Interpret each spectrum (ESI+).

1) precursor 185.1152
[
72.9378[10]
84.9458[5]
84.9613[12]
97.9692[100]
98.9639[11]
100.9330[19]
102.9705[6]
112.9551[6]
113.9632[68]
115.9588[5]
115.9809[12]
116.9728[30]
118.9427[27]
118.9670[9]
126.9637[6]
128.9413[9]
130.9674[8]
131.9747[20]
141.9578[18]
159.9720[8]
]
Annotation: Reads as inorganic or metal-containing ion. Estimated probability 0.80. RT 1.8 min.

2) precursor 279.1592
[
121.0299[12]
149.0236[100] = C8H5O3+
150.0277[17]
265.0216[5]
]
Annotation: C16H23O4+; most likely C16H22O4 as [M+H]+. No structure assigned. Estimated probability 0.84. RT 6.9 min.
Chance of each structure for C16H22O4 [M+H]+: Dibutyl phthalate, CCCCOC(=O)c1ccccc1C(=O)OCCCC 30% | Diisobutyl phthalate, CC(C)COC(=O)c1ccccc1C(=O)OCC(C)C 10% | Octyl hydrogen phthalate, CCCCCCCCOC(=O)c1ccccc1C(=O)O 5% | other 55%

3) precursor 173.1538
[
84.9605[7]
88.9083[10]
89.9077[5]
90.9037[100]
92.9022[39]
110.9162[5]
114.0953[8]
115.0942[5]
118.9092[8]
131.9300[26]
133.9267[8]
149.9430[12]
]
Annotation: C10H21O2+; most likely C10H20O2 as [M+H]+. No structure assigned. Much of the strong signal is not assigned to this ion. RT 6.1 min.

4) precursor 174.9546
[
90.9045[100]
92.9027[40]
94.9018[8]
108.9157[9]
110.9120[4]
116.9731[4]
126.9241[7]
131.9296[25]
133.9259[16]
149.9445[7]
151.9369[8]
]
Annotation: Reads as inorganic or metal-containing ion. Estimated probability 0.80. RT 6.3 min.

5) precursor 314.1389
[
184.1124[6] = C13H14N+
212.1074[12] = C14H14NO+
268.0970[100] = C16H14NO3+
269.1004[17]
]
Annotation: Likely Coumarin 314, CCOC(=O)c1cc2cc3c4c(c2oc1=O)CCCN4CCC3 (C18H19NO4, [M+H]+). Estimated probability 0.89. RT 5.6 min.
Chance of each structure for C18H19NO4 [M+H]+: Coumarin 314, CCOC(=O)c1cc2cc3c4c(c2oc1=O)CCCN4CCC3 89% | other 11%

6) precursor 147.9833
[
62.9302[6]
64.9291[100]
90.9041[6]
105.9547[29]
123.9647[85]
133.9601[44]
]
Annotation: Reads as inorganic or metal-containing ion. Estimated probability 0.80. RT 6.2 min.

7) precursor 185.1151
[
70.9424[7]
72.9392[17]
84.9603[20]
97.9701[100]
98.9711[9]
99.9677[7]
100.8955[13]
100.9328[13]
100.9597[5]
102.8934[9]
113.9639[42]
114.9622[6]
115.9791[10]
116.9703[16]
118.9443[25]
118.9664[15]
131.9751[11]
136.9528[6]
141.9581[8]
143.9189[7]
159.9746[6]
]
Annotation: Reads as inorganic or metal-containing ion. Estimated probability 0.80. RT 2.7 min.

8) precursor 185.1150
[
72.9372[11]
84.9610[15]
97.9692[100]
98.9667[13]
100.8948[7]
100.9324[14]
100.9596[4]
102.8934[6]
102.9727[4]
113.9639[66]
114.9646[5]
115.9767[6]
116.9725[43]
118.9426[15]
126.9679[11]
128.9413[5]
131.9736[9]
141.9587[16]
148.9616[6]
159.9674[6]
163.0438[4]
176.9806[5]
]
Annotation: Reads as inorganic or metal-containing ion. Estimated probability 0.80. RT 0.2 min.

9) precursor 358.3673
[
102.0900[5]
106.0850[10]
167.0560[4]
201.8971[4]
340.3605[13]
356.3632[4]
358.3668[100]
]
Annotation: Tentative composition C22H48NO2+. RT 6.6 min.

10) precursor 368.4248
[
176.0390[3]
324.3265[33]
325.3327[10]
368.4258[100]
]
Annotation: Tentative composition C25H54N+. RT 7.1 min.

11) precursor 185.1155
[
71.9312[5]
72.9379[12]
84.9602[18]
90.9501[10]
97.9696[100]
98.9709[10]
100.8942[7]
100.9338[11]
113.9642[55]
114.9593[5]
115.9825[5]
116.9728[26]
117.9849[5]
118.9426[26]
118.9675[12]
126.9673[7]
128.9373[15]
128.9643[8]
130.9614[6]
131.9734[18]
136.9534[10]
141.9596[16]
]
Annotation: Reads as inorganic or metal-containing ion. Estimated probability 0.80. RT 0.8 min.

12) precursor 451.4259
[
114.0919[100] = C6H12NO+
115.0947[8]
138.1288[26] = C9H16N+
166.1230[39] = C10H16NO+
184.1338[22] = C10H18NO2+
268.2982[9]
270.3152[50] = C18H40N+
271.3186[7]
393.2974[5]
408.4214[13] = C27H54NO+
436.4125[12]
]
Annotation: Tentative composition C28H55N2O2+. Estimated probability 0.52. RT 9.2 min.

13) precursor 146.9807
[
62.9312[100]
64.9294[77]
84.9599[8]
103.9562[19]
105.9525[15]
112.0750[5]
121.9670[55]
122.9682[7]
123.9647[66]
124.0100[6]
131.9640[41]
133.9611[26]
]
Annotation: Reads as inorganic or metal-containing ion. Estimated probability 0.80. RT 2.2 min.

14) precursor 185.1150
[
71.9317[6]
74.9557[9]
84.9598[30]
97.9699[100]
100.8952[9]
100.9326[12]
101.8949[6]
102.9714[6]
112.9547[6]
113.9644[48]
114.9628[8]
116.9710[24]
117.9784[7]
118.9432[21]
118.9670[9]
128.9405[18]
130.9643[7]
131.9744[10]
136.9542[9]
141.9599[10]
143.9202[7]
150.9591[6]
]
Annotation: Reads as inorganic or metal-containing ion. Estimated probability 0.80. RT 3.2 min.

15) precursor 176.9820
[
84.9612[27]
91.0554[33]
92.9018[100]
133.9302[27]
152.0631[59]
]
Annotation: Reads as inorganic or metal-containing ion. Estimated probability 0.65. RT 4.5 min.

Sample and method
Organism: Acinonyx jubatus
MS platform: maXis
Preparation in this study: Dried stool extracted with 50% methanol, homogenized, centrifuged; UHPLC Kinetex C18 with water/acetonitrile 0.1% formic acid gradient; maXis Q-TOF, positive ESI, data-dependent MS/MS.
Run details: run type: standard
Study: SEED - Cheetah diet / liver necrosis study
